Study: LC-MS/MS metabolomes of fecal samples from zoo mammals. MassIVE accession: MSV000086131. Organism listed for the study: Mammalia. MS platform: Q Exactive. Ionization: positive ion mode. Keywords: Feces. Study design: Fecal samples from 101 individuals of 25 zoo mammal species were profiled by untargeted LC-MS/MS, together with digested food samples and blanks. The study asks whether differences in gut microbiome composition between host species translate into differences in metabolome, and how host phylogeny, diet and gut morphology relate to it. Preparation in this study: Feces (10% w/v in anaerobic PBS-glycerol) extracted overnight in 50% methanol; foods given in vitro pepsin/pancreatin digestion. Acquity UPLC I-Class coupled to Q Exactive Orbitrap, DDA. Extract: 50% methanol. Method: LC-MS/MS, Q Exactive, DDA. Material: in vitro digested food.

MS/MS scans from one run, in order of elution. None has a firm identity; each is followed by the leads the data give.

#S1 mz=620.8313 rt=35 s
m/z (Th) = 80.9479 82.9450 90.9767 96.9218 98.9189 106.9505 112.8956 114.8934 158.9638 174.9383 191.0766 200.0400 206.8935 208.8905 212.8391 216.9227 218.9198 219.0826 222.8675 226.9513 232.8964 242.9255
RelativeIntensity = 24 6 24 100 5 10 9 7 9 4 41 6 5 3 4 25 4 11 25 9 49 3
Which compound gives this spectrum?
Likely inorganic or metal-containing ion.

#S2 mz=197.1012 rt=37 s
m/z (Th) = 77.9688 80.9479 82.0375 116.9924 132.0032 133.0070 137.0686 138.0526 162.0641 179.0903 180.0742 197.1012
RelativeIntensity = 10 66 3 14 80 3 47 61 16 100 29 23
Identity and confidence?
[M+Na]+ of C6H14N4O2, probably Arginine, NC(N)=NCCCC(N)C(=O)O. Class: Carboxylic acids and derivatives.
Chance of each structure for C6H14N4O2 [M+Na]+: Arginine, NC(N)=NCCCC(N)C(=O)O 75% | something else 25%
Annotated peaks: 197.1012 precursor | 180.0742 C6H11N3NaO2+ loss of NH3 | 179.0903 C6H12N4NaO+ loss of H2O | 138.0526 C5H9NNaO2+ loss of CH5N3 | 137.0686 C5H10N2NaO+ loss of CH4N2O

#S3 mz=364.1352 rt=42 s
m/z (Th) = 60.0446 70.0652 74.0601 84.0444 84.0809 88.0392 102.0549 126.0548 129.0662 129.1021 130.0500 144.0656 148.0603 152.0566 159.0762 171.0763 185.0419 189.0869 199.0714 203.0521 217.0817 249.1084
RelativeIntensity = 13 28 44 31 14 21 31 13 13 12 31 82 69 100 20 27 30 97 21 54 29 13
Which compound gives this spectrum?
Composition C13H22N3O9+; not identified further.
Annotated peaks: 249.1084 C9H17N2O6+ | 217.0817 C8H13N2O5+ | 199.0714 C8H11N2O4+ | 189.0869 C7H13N2O4+ | 171.0763 C7H11N2O3+ | 159.0762 C6H11N2O3+ | 148.0603 C5H10NO4+ | 144.0656 C6H10NO3+ | 130.0500 C5H8NO3+ | 129.1021 C6H13N2O+ | 129.0662 C5H9N2O2+ | 126.0548 C6H8NO2+ | 102.0549 C4H8NO2+ | 88.0392 C3H6NO2+ | 84.0809 C5H10N+ | 84.0444 C4H6NO+ | 74.0601 C3H8NO+ | 70.0652 C4H8N+ | 60.0446 C2H6NO+

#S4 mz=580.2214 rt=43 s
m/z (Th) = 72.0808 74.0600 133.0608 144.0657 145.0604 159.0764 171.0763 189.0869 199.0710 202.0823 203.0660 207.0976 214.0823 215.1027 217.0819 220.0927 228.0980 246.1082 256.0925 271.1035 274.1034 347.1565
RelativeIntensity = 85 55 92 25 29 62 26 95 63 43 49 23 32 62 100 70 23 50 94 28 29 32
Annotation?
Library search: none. Formula: undetermined. By mass alone: 171.0763 C7H11N2O3+, 159.0764 C6H11N2O3+, 145.0604 C5H9N2O3+, 144.0657 C6H10NO3+, 74.0600 C3H8NO+, 72.0808 C4H10N+.

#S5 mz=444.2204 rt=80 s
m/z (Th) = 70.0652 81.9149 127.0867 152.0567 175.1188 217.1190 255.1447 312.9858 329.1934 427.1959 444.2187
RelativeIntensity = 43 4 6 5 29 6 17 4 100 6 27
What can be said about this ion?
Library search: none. Tentative formulas, best first: C17H30N7O7+, score 0.33. By mass alone: 127.0867 C6H11N2O+, 70.0652 C4H8N+. Often a marker: 70.0652 (proline immonium); isomers are possible.

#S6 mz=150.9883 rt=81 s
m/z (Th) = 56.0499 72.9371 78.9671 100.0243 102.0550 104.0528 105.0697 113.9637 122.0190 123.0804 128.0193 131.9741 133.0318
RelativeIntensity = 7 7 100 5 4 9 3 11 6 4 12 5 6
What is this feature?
Ion formula probably C4H7O2S2+.
Annotated peaks: 78.9671 CH3S2+ loss of C3H4O2

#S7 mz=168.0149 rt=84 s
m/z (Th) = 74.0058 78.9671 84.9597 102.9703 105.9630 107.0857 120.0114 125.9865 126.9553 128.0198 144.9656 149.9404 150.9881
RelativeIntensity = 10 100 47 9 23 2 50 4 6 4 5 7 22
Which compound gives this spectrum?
[M+H]+ of C4H9NO2S2, probably S-Methylthiocysteine, CSSCC(N)C(=O)O. Class: Carboxylic acids and derivatives.
Chance of each structure for C4H9NO2S2 [M+H]+: S-Methylthiocysteine, CSSCC(N)C(=O)O 73% | something else 27%
Annotated peaks: 150.9881 C4H7O2S2+ loss of NH3 | 120.0114 C3H6NO2S+ loss of CH4S | 78.9671 CH3S2+ loss of C3H7NO2 | 74.0058 C2H4NS+ loss of C2H6O2S

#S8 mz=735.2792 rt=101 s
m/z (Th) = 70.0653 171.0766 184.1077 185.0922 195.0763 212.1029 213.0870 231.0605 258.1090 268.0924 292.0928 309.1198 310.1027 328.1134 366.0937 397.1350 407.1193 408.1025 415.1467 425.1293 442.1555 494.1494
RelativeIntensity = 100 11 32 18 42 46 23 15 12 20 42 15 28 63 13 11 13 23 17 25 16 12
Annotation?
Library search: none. Formula: undetermined. By mass alone: 171.0766 C7H11N2O3+, 70.0653 C4H8N+. Often a marker: 70.0653 (proline immonium); isomers are possible.

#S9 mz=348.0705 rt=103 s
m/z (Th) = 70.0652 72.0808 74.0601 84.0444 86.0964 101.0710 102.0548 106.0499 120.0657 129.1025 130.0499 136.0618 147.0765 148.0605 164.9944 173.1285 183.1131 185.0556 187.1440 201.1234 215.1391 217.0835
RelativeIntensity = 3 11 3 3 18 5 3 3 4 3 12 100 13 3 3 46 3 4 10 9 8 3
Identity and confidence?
[M+H]+ of C10H14N5O7P; probably 3'-AMP, Nc1ncnc2c1ncn2C1OC(CO)C(OP(=O)(O)O)C1O or a near isomer. Class: Purine nucleotides.
Chance of each structure for C10H14N5O7P [M+H]+: 2'-Adenylic acid, Nc1ncnc2c1ncn2C1OC(CO)C(O)C1OP(=O)(O)O 30% | 3'-AMP, Nc1ncnc2c1ncn2C1OC(CO)C(OP(=O)(O)O)C1O 10% | Nc1ncnc2c1ncn2C1OC(CO)C(O)(P(=O)(O)O)C1O 6% | Nc1ncnc2c1ncn2C1OC(CO)C2OP(O)(O)(O)OC21 5% | Nc1ncnc2c1ncn2C1(P(=O)(O)O)OC(CO)C(O)C1O 4% | something else 45%
Annotated peaks: 147.0765 C5H11N2O3+ | 136.0618 C5H6N5+ | 130.0499 C5H8NO3+ | 101.0710 C4H9N2O+ | 86.0964 C5H12N+ | 72.0808 C4H10N+

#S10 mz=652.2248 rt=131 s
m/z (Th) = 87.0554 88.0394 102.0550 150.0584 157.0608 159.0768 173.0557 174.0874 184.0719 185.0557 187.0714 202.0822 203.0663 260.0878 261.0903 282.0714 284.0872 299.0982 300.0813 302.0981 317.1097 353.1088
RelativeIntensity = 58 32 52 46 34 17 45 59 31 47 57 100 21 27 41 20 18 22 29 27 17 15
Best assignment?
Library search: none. Tentative formulas, best first: C31H34N5O11+, score 0.09. By mass alone: 174.0874 C6H12N3O3+, 173.0557 C6H9N2O4+, 159.0768 C6H11N2O3+, 157.0608 C6H9N2O3+, 102.0550 C4H8NO2+, 88.0394 C3H6NO2+, 87.0554 C3H7N2O+.

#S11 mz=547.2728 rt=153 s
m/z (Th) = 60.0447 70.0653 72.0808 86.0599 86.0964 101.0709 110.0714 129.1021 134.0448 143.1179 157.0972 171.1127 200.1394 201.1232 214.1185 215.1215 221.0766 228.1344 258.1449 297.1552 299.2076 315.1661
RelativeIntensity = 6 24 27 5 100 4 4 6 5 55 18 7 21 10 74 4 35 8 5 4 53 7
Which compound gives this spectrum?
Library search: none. Tentative formulas, best first: C22H39N6O10+, score 0.17. By mass alone: 171.1127 C8H15N2O2+, 157.0972 C7H13N2O2+, 143.1179 C7H15N2O+, 129.1021 C6H13N2O+, 86.0964 C5H12N+, 72.0808 C4H10N+, 70.0653 C4H8N+, 60.0447 C2H6NO+. Often a marker: 86.0964 (leucine or isoleucine immonium), 70.0653 (proline immonium); isomers are possible.

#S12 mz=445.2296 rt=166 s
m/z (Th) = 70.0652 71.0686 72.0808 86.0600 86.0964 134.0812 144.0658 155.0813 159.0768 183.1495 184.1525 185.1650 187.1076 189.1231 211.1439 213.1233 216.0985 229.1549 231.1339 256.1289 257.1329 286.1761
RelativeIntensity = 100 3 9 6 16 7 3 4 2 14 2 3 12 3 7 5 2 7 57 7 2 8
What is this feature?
Ion formula probably C19H33N4O8+.
Annotated peaks: 286.1761 C13H24N3O4+ | 256.1289 C11H18N3O4+ | 231.1339 C10H19N2O4+ | 229.1549 C11H21N2O3+ | 213.1233 C10H17N2O3+ | 211.1439 C11H19N2O2+ | 187.1076 C8H15N2O3+ | 183.1495 C10H19N2O+ | 155.0813 C7H11N2O2+ | 134.0812 C5H12NO3+ | 86.0964 C5H12N+ | 86.0600 C4H8NO+ | 72.0808 C4H10N+ | 70.0652 C4H8N+

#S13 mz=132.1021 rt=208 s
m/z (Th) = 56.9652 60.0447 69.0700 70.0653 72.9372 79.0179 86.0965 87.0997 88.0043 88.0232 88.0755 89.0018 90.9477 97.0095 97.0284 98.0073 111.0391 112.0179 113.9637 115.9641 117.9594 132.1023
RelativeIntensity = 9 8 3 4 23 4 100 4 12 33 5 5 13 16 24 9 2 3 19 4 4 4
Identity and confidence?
C6H14NO2+; most likely C6H13NO2 as [M+H]+. No structure assigned. Some main peaks are unassigned, so the spectrum may be mixed.

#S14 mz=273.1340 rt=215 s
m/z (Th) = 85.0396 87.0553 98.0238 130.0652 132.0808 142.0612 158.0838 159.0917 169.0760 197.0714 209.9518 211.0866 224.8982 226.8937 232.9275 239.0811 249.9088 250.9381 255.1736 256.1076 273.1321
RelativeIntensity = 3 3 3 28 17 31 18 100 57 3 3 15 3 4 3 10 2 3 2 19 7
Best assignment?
Ion formula probably C14H17N4O2+. May be an in-source fragment.
Annotated peaks: 273.1321 precursor | 256.1076 C14H14N3O2+ loss of NH3 | 211.0866 C13H11N2O+ loss of CH6N2O | 169.0760 C11H9N2+ | 159.0917 C10H11N2+ | 158.0838 C10H10N2+• | 142.0612 C5H8N3O2+ | 132.0808 C9H10N+ | 130.0652 C9H8N+

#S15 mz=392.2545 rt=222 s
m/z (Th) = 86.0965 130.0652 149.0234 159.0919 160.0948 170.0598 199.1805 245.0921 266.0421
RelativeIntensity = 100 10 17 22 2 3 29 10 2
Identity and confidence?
[M+H]+ of C21H33N3O4; a weak lead is Leu-Leu-Phe, CC(C)CC(N)C(=O)NC(CC(C)C)C(=O)NC(Cc1ccccc1)C(=O)O or something close to it. Class: Polypeptides.
Chance of each structure for C21H33N3O4 [M+H]+: Leu-Leu-Phe, CC(C)CC(N)C(=O)NC(CC(C)C)C(=O)NC(Cc1ccccc1)C(=O)O 10% | Leu-Ile-Phe, CCC(C)C(NC(=O)C(N)CC(C)C)C(=O)NC(Cc1ccccc1)C(=O)O 4% | something else 86%
Annotated peaks: 199.1805 C11H23N2O+ | 159.0919 C10H11N2+ | 149.0234 C8H5O3+ | 130.0652 C9H8N+ | 86.0965 C5H12N+
